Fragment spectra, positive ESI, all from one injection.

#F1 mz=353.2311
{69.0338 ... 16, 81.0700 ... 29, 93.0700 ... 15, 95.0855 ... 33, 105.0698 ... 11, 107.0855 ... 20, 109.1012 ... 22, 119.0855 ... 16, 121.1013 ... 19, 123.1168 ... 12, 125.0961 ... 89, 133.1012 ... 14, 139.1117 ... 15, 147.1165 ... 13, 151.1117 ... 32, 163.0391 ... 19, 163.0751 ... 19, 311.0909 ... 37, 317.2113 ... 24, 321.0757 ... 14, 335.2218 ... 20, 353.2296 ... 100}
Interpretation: Fragments with one fitting formula: 151.1117 C10H15O+, 125.0961 C8H13O+, 109.1012 C8H13+, 95.0855 C7H11+, 81.0700 C6H9+. It comes off at 4.1 min.

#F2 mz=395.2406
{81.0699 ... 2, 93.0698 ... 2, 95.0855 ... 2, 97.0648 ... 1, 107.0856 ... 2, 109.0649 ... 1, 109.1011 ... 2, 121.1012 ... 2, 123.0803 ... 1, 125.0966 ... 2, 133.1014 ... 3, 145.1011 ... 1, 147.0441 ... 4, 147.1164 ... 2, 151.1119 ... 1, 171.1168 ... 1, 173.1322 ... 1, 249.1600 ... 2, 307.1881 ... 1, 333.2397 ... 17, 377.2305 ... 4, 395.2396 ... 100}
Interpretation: Mass differences fit H2O to 377.2305. Tentative composition C20H36NaO6+. It comes off at 4.1 min.

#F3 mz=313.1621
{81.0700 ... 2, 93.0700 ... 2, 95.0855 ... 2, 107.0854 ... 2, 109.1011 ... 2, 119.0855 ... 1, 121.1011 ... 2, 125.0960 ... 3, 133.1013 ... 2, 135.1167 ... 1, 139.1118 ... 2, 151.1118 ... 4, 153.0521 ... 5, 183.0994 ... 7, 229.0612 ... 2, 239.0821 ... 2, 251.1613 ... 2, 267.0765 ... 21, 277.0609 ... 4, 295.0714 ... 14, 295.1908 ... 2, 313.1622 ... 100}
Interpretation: Fragments with one fitting formula: 151.1118 C10H15O+, 139.1118 C9H15O+, 125.0960 C8H13O+, 95.0855 C7H11+, 81.0700 C6H9+. It comes off at 4.1 min.

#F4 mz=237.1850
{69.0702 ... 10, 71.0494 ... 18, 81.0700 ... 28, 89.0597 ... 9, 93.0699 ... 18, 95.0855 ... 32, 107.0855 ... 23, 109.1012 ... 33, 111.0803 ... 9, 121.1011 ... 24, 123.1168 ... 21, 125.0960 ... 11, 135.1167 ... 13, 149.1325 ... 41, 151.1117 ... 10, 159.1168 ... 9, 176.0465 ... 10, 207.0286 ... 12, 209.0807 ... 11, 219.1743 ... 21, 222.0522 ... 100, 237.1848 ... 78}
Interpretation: Mass differences fit H2O to 219.1743. C15H25O2+; most likely C15H24O2 as [M+H]+. No structure assigned. It comes off at 4.2 min.

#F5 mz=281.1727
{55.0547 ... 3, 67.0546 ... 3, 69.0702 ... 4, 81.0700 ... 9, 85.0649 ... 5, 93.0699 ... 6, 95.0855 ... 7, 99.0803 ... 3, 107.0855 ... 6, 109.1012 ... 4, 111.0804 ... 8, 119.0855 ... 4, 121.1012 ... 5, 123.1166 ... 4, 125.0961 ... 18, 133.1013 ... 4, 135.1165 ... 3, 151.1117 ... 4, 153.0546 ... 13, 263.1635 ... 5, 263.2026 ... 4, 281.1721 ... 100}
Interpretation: Tentative composition C14H26NaO4+. This spectrum alone may not be enough to confirm it. It comes off at 4.2 min.

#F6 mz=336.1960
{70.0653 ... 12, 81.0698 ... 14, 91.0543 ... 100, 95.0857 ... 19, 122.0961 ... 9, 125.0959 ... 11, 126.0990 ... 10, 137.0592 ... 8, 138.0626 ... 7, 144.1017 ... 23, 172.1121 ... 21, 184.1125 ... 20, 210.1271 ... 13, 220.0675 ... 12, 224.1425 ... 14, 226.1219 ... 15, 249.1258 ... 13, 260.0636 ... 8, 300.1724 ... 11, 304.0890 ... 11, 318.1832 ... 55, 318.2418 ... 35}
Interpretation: Fragments with one fitting formula: 172.1121 C12H14N+, 144.1017 C7H14NO2+, 95.0857 C7H11+, 91.0543 C7H7+, 81.0698 C6H9+. It comes off at 4.3 min.

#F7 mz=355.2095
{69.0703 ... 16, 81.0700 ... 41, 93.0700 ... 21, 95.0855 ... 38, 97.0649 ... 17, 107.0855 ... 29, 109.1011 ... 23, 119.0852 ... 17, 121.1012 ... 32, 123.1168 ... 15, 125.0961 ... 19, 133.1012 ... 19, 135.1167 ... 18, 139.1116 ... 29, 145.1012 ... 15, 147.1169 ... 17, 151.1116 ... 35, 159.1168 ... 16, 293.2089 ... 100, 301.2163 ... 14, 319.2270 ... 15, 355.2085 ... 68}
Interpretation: Fragments with one fitting formula: 151.1116 C10H15O+, 139.1116 C9H15O+, 107.0855 C8H11+, 95.0855 C7H11+, 81.0700 C6H9+. Tentative formulas, best first: C17H32NaO6+ (score 0.11, explains 96%). It comes off at 4.3 min.

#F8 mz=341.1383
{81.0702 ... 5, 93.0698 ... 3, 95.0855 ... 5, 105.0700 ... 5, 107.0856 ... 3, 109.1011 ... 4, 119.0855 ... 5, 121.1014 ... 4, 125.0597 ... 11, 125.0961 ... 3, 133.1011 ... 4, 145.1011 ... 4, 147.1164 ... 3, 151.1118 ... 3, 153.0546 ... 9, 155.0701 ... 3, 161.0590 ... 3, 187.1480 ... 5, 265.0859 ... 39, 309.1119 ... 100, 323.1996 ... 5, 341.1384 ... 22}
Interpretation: Mass differences fit CH4O to 309.1119. Ion formula C20H21O5+; adduct and structure open. This scan alone may not settle the call. It comes off at 4.2 min.

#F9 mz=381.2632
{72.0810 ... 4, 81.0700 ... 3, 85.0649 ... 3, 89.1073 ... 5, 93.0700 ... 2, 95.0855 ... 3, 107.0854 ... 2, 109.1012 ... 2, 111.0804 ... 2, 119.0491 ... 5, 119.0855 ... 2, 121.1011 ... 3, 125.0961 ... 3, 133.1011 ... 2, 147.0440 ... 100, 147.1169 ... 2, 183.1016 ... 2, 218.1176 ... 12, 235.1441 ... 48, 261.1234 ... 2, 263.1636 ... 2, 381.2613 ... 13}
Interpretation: Tentative composition C22H37O5+. This ion alone may not settle the call. It comes off at 4.1 min.

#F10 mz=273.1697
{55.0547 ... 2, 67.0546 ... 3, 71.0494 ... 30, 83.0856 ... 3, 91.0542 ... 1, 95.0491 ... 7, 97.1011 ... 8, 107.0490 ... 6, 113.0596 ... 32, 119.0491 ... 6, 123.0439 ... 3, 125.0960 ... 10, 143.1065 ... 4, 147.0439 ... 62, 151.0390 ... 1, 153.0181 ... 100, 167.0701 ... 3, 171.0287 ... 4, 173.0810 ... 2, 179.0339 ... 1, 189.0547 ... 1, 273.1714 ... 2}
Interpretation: Tentative composition C14H25O5+. It comes off at 4.1 min.

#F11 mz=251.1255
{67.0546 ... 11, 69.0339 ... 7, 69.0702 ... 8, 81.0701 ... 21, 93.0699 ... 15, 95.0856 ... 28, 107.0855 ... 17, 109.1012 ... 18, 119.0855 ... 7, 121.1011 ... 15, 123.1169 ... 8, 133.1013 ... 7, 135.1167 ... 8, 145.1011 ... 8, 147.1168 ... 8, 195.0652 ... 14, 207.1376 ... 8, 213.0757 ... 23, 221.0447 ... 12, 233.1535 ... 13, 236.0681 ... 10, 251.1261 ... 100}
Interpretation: Tentative composition C12H20NaO4+. It comes off at 4.2 min.

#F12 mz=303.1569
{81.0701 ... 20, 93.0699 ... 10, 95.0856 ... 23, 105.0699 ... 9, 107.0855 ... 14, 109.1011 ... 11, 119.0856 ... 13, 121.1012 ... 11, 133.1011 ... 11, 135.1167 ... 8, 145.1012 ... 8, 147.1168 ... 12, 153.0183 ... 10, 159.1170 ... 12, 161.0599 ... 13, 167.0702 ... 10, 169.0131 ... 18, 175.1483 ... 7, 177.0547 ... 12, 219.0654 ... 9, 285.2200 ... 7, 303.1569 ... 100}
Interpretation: Tentative composition C16H24NaO4+. It comes off at 4.3 min.

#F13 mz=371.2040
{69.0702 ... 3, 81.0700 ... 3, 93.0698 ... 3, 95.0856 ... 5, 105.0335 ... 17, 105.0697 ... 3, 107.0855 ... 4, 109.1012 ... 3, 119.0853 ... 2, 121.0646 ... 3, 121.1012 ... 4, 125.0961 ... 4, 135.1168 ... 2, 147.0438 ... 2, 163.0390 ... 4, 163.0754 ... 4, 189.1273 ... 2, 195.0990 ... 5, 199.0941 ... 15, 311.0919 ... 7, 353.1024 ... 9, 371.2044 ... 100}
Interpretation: C17H32NaO7+; most likely C17H32O7 as [M+Na]+. No structure assigned. This scan alone may not settle the call. It comes off at 4.2 min.

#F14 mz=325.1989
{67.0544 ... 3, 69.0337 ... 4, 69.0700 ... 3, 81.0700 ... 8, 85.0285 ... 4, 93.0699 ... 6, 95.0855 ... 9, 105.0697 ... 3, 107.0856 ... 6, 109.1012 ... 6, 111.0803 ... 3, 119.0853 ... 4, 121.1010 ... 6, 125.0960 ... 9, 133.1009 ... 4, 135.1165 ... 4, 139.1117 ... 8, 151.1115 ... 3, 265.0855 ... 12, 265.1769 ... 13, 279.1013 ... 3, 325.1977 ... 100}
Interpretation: Mass differences fit C2H4O2 to 265.1769. Tentative composition C16H30NaO5+. This spectrum alone may not be enough to confirm it. It comes off at 4.1 min.

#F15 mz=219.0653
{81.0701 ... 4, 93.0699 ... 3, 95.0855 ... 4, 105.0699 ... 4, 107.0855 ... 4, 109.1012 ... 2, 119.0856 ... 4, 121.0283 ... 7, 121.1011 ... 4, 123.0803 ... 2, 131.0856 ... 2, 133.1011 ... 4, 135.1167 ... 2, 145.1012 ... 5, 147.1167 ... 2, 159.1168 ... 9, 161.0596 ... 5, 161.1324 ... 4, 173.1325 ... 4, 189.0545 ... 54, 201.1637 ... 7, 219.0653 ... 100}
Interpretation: Mass differences fit CH2O to 189.0545. C12H11O4+; most likely C12H10O4 as [M+H]+. No structure assigned. It comes off at 4.4 min.
Possible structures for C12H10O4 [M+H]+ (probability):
  2-(7-hydroxy-4-methyl-2-oxochromen-3-yl)acetaldehyde, Cc1c(CC=O)c(=O)oc2cc(O)ccc12: 19%
  not listed: 81%

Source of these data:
Source given for the study: environmental samples
Mass spectrometer: Q Exactive
Run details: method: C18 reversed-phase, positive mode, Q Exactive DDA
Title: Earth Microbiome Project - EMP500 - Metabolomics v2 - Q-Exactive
